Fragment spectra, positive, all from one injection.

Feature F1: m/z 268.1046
(136.0626; 100) = C5H6N5+ protonated adenine
(137.0475; 45) = C5H5N4O+
(268.1044; 34) = C10H14N5O4+ precursor
(138.0490; 4)
ID: [M+H]+ of C10H13N5O4, probably Adenosine, Nc1ncnc2c1ncn2C1OC(CO)C(O)C1O. Likely class: Purine nucleosides. Estimated probability 0.83. Eluted at 0.8 min.
Candidates for C10H13N5O4 [M+H]+, with the chance of each: 0.83 Adenosine, Nc1ncnc2c1ncn2C1OC(CO)C(O)C1O; 0.17 something else

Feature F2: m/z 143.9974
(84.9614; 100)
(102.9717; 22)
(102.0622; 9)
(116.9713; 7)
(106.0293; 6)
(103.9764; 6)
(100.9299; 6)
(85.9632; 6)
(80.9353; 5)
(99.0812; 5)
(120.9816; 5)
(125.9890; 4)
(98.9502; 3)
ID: Reads as calcium adduct ion (CaC3H6NO3+). Estimated probability 0.58. Eluted at 0.8 min.

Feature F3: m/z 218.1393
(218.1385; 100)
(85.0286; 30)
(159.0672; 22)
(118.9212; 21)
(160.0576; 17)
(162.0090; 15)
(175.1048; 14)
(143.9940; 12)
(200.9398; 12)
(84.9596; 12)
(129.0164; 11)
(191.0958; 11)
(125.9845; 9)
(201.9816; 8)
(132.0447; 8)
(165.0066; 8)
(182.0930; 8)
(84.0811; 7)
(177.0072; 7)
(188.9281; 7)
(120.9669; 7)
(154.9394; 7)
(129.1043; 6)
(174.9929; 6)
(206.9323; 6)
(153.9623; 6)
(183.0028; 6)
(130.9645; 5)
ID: Composition C10H20NO4+; not identified further. This scan alone may not settle the call. Eluted at 0.8 min.

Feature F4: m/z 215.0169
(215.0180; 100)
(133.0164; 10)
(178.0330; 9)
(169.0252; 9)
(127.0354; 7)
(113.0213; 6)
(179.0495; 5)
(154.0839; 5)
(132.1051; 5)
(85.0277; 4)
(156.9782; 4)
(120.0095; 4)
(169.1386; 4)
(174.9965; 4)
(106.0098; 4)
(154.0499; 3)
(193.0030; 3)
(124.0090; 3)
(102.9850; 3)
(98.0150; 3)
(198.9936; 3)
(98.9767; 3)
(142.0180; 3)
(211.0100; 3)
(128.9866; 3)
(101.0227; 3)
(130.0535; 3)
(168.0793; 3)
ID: Best ion formula, uncertain: C6H8NaO7+. This scan alone may not settle the call. Eluted at 0.4 min.

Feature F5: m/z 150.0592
(150.0593; 100) = C5H12NO2S+ precursor
(104.0532; 97) = C4H10NS+ loss of CH2O2
(133.0326; 74) = C5H9O2S+ loss of NH3
(102.0563; 20) = C4H8NO2+ loss of CH4S
(84.0448; 7) = C4H6NO+ loss of CH6OS
(84.9610; 5)
(105.0561; 5)
(128.0209; 5)
(134.0386; 4)
(92.0111; 3)
(105.0372; 3)
ID: [M+H]+ of C5H11NO2S, probably Methionine, CSCCC(N)C(=O)O. Likely class: Carboxylic acids and derivatives. Estimated probability 0.90. Eluted at 0.4 min.
Candidates for C5H11NO2S [M+H]+, with the chance of each: 0.90 Methionine, CSCCC(N)C(=O)O; 0.10 something else

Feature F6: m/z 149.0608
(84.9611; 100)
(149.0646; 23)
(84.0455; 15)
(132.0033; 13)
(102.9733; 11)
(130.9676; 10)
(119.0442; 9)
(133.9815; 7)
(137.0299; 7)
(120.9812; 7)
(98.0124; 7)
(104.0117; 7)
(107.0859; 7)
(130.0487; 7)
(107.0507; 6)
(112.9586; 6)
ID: No annotation. Eluted at 0.8 min.

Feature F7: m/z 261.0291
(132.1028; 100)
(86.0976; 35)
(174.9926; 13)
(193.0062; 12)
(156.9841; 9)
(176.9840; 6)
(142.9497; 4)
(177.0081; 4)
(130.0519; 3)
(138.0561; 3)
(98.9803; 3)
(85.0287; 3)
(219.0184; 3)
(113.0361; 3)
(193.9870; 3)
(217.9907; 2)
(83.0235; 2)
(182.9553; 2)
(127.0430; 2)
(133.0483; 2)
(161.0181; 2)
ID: No annotation. Eluted at 0.6 min.

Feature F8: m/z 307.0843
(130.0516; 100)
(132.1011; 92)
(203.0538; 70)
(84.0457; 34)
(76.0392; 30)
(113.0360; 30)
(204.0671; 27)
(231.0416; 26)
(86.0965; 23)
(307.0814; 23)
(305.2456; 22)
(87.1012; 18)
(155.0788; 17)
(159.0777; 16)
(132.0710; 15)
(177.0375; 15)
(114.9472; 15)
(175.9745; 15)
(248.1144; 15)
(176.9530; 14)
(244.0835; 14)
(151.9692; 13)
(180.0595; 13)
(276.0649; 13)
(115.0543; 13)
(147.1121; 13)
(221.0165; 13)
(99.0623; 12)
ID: Small ions: 115.0543 C9H7+, 86.0965 C5H12N+, 76.0392 C2H6NO2+. Often a marker: 86.0965 (leucine or isoleucine immonium); isomers are possible. Eluted at 0.6 min.

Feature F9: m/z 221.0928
(175.0867; 100) = C10H11N2O+ loss of CH2O2
(130.0665; 80) = C9H8N+ loss of C2H5NO3
(158.0612; 77) = C10H8NO+ loss of CH5NO2
(132.0455; 56) = C8H6NO+ loss of C3H7NO2
(145.0510; 45)
(204.0704; 28)
(177.0563; 26) = C10H9O3+ loss of CH4N2
(203.0864; 26)
(157.0751; 21)
(85.0351; 19)
(149.0314; 19)
(205.0591; 19)
(159.0692; 16) = C10H9NO+•
(121.1014; 15) = C9H13+ loss of C2N2O3
(160.0642; 15)
(126.9973; 14)
(167.1053; 14)
(116.9917; 13)
(81.0699; 13) = C6H9+
(131.0046; 12)
(174.9897; 11)
(192.0695; 9)
(119.0497; 9) = C8H7O+
(133.0496; 9)
(209.0070; 8)
(130.9664; 8)
(192.9975; 8)
(184.9905; 6)
ID: Likely formula C11H12N2O3 ([M+H]+, ion C11H13N2O3+). This scan alone may not settle the call. Estimated probability 0.87. Eluted at 0.8 min.
Candidates for C11H12N2O3 [M+H]+, with the chance of each: 0.31 Oxindolylalanine, NC(CC1C(=O)Nc2ccccc21)C(=O)O; 0.05 2-amino-3-(3-hydroxyindol-3-yl)propanoic acid, NC(CC1(O)C=Nc2ccccc21)C(=O)O; 0.03 O=CC1CC2(O)c3ccccc3NC2(O)N1; 0.61 something else

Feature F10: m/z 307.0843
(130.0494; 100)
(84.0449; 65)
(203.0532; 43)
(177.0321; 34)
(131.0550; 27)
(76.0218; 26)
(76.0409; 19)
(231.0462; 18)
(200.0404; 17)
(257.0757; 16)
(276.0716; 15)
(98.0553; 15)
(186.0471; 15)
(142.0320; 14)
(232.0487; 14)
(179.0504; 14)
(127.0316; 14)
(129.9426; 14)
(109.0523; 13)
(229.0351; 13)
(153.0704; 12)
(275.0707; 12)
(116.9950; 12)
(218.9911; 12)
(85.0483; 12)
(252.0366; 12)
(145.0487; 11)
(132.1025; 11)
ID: Small ions: 84.0449 C4H6NO+. Often a marker: 84.0449 (glutamate or glutamine fragment); isomers are possible. Eluted at 0.7 min.

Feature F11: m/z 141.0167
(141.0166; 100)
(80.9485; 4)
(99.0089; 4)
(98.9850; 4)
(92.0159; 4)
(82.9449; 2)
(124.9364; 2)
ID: Reads as inorganic or metal-containing ion. Estimated probability 0.65. Eluted at 0.4 min.

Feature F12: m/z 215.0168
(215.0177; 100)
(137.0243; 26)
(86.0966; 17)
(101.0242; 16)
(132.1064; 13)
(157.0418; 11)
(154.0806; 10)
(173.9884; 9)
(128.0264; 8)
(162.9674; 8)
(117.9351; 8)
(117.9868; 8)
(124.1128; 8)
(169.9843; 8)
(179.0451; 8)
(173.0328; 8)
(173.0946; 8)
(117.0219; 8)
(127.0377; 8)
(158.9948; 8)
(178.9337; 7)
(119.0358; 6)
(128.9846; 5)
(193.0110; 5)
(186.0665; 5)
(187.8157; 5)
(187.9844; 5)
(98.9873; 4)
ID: Small ions: 119.0358 C5H3N4+, 101.0242 C4H5O3+. Eluted at 0.6 min.

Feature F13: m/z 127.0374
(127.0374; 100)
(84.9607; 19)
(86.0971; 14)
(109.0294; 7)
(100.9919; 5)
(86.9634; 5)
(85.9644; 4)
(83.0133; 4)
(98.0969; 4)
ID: Small ions: 83.0133 C4H3O2+. Eluted at 0.6 min.

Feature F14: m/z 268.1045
(136.0622; 100) = C5H6N5+ protonated adenine
(137.0466; 84) = C5H5N4O+
(268.1060; 35) = C10H14N5O4+ precursor
(138.0483; 3)
ID: [M+H]+ of C10H13N5O4, probably Adenosine, Nc1ncnc2c1ncn2C1OC(CO)C(O)C1O. Estimated probability 0.81. Eluted at 0.8 min.
Candidates for C10H13N5O4 [M+H]+, with the chance of each: 0.81 Adenosine, Nc1ncnc2c1ncn2C1OC(CO)C(O)C1O; 0.19 something else

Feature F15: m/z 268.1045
(137.0466; 100) = C5H5N4O+
(136.0616; 44)
(268.1061; 19) = C10H14N5O4+ precursor
(138.0523; 5)
(119.0345; 5) = C4H7O4+
(136.9305; 4)
(133.0491; 3)
(124.9906; 2)
(113.0372; 2)
ID: Likely formula C10H13N5O4 ([M+H]+, ion C10H14N5O4+). This scan alone may not settle the call. Estimated probability 0.71. Eluted at 0.8 min.
Candidates for C10H13N5O4 [M+H]+, with the chance of each: 0.28 Adenosine, Nc1ncnc2c1ncn2C1OC(CO)C(O)C1O; 0.03 2-(hydroxymethyl)-5-(2-imino-1H-purin-9-yl)oxolane-3,4-diol, N=c1nc2c(c[nH]1)ncn2C1OC(CO)C(O)C1O; 0.69 something else

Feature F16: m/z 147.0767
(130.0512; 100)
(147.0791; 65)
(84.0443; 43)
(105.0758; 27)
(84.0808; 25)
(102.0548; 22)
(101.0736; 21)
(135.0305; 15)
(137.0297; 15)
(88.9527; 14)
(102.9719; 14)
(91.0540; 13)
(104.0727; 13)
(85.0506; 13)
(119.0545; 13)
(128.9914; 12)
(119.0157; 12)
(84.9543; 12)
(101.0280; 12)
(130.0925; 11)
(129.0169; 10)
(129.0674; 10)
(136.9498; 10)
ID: Losses from the precursor: NH3 to 130.0512, HNCO to 104.0727, CH3NO to 102.0548. Small ions: 130.0512 C5H8NO3+, 84.0808 C5H10N+, 84.0443 C4H6NO+. Often a marker: 84.0808 (lysine or pipecolate immonium), 84.0443 (glutamate or glutamine fragment); isomers are possible. Eluted at 0.7 min.

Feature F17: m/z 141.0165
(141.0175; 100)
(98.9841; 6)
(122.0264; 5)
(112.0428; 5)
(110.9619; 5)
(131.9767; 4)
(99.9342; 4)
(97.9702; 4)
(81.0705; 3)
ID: Reads as inorganic or metal-containing ion. Estimated probability 0.65. Eluted at 0.5 min.

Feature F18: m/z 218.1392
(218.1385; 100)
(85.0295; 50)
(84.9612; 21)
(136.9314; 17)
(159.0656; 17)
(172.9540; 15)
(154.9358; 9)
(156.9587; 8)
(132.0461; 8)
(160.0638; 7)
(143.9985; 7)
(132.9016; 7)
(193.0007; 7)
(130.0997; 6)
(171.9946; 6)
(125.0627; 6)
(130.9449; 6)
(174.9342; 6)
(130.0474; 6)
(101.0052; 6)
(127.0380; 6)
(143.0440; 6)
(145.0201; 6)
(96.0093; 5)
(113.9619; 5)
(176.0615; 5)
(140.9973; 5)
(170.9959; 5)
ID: Best ion formula, uncertain: C10H20NO4+. Eluted at 0.8 min.

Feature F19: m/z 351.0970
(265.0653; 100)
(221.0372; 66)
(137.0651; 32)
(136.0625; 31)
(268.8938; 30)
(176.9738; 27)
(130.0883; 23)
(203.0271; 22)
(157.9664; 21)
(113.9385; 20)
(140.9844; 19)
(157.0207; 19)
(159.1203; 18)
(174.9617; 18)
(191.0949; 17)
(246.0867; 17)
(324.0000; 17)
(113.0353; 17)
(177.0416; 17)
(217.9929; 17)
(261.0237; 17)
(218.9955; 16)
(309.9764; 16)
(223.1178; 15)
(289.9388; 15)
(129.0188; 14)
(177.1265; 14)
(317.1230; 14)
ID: Small ions: 136.0625 C5H6N5+, 113.0353 C4H5N2O2+. Often a marker: 136.0625 (protonated adenine); isomers are possible. Eluted at 0.6 min.

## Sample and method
Sample origin: Mus musculus
Acquired on: maXis 4G
Preparation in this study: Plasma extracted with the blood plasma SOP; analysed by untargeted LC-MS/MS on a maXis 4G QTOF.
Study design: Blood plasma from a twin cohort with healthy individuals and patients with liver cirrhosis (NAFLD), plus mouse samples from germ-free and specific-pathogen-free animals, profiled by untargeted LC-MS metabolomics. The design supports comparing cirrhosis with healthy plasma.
Group: germ-free mouse
Title: Nobel twin study blood plasma
Repository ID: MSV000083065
